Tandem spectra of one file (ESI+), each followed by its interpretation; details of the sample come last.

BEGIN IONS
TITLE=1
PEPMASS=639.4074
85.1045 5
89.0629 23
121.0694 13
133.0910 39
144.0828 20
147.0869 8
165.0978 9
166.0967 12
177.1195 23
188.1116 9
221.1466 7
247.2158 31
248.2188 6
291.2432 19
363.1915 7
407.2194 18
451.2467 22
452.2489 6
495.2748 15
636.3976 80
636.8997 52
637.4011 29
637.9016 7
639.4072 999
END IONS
Composition C33H60NaO10+; not identified further. This ion alone may not settle the call. Retention time: 7.0 min.

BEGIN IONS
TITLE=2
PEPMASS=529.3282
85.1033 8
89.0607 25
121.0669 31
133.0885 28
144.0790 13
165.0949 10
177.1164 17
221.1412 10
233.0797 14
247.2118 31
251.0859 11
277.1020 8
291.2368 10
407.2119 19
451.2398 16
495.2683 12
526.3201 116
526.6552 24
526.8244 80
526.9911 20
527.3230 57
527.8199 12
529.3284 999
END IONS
Composition C26H51NaO7P+; not identified further. This ion alone may not settle the call. Retention time: 7.0 min.

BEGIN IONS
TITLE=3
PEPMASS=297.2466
67.0545 132 C5H7+
69.0719 67
79.0550 167 C6H7+
81.0706 388 C6H9+
83.0506 71 C5H7O+
83.0862 146 C6H11+
91.0544 72 C7H7+
93.0715 300 C7H9+
95.0868 558 C7H11+
97.0666 81 C6H9O+
105.0714 73 C8H9+ (C10H24O3 lost)
107.0860 182 C8H11+ (C10H22O3 lost)
109.1030 347 C8H13+ (C10H20O3 lost)
111.0811 98 C7H11O+ (C11H22O2 lost)
113.0615 67 C6H9O2+ (C12H24O lost)
119.0875 52 C9H11+ (C9H22O3 lost)
121.1021 199 C9H13+ (C9H20O3 lost)
123.1194 61
131.0846 60 C10H11+ (C8H22O3 lost)
135.1186 288 C10H15+ (C8H18O3 lost)
141.1276 61 C9H17O+ (C9H16O2 lost)
145.1026 56 C11H13+ (C7H20O3 lost)
149.1342 78 C11H17+ (C7H16O3 lost)
153.1299 469
155.1447 145 C10H19O+ (C8H14O2 lost)
163.1143 45
169.1247 520
169.1615 359
181.1606 58 C12H21O+ (C6H12O2 lost)
183.1404 999 C11H19O2+ (C7H14O lost)
184.1444 111
215.0253 56
233.2292 79 C17H29+ (CH2O2 + H2O lost)
251.2426 226
261.2245 52 C18H29O+ (2 H2O lost)
279.2368 82
END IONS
Composition C18H33O3+; not identified further. A better scan would help confirm this. (p = 0.97). Retention time: 7.0 min.

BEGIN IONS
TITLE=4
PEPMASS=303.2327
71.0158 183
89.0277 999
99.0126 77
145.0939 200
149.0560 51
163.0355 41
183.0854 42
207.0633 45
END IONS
Tentative composition C18H32NaO2+. This ion alone may not settle the call. Much of the strong signal is not assigned to this ion. Retention time: 7.4 min.

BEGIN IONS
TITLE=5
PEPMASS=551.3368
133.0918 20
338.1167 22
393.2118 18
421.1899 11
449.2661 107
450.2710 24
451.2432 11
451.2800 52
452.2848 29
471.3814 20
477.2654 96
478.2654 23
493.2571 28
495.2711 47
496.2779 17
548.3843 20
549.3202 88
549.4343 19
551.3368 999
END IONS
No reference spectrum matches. Formula: undetermined. Losses from the precursor: C4H8 to 495.2711, SO3 to 471.3814. Retention time: 8.4 min.

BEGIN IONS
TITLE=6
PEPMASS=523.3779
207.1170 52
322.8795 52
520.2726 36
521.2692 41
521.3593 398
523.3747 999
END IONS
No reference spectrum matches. Formula candidates: C34H51O4+, score 0.17. Retention time: 8.6 min.

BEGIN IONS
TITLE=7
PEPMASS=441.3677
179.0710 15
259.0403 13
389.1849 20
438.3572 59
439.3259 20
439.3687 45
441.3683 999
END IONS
Tentative composition C30H49O2+. A better scan would help confirm this. Retention time: 8.8 min.

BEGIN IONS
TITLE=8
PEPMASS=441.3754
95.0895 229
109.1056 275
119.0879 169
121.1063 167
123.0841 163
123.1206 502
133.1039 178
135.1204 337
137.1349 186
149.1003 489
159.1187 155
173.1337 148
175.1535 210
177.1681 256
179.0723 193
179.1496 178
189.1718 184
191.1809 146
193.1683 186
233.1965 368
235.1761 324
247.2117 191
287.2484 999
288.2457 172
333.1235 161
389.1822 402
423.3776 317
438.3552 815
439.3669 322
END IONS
Tentative composition C30H49O2+. A better scan would help confirm this. Retention time: 8.9 min.

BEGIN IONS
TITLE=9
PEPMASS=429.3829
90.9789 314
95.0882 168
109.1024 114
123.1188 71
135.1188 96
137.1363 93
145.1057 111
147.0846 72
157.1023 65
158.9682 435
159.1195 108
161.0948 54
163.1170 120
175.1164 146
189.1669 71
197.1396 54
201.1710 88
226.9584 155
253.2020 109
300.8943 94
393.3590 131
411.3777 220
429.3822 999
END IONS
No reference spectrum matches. Formula: undetermined. Losses from the precursor: 2 H2O to 393.3590. Fragments with one fitting formula: 135.1188 C10H15+, 123.1188 C9H15+, 109.1024 C8H13+. Retention time: 9.5 min.

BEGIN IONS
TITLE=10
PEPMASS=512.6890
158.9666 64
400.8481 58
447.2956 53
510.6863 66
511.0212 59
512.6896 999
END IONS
Reads as inorganic or metal-containing ion. A better scan would help confirm this. (p = 0.72). Retention time: 9.5 min.

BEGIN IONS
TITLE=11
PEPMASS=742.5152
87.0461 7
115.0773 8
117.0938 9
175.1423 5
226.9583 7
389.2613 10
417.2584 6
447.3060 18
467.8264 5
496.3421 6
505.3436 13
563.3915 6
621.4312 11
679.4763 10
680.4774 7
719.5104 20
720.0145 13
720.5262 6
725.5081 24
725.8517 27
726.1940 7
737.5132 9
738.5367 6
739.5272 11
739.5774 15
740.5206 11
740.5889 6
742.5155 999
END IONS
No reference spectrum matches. Formula: undetermined. Fragments with one fitting formula: 115.0773 C6H11O2+, 87.0461 C4H7O2+. Retention time: 9.5 min.

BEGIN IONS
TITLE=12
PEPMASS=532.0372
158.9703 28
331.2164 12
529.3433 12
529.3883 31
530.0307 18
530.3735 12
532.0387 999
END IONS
Reads as inorganic or metal-containing ion. A better scan would help confirm this. (p = 0.67). Retention time: 9.6 min.

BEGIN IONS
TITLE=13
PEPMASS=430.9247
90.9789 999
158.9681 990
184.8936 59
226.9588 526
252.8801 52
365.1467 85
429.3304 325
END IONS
Reads as inorganic or metal-containing ion. (p = 0.80). Retention time: 9.9 min.

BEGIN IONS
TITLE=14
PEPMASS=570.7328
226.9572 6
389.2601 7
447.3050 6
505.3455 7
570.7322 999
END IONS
Reads as inorganic or metal-containing ion. A better scan would help confirm this. (p = 0.73). Retention time: 10.0 min.

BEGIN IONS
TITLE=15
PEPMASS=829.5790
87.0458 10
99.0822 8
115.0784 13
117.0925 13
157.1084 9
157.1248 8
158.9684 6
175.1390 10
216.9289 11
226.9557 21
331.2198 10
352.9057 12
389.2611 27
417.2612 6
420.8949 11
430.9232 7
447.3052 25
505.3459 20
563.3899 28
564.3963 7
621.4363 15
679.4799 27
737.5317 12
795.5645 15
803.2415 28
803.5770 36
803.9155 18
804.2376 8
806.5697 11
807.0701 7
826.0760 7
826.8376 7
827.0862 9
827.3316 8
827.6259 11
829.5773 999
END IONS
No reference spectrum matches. Formula: undetermined. Fragments with one fitting formula: 99.0822 C6H11O+, 87.0458 C4H7O2+. Retention time: 10.1 min.

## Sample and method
Source: Homo sapiens
Instrument: impact
This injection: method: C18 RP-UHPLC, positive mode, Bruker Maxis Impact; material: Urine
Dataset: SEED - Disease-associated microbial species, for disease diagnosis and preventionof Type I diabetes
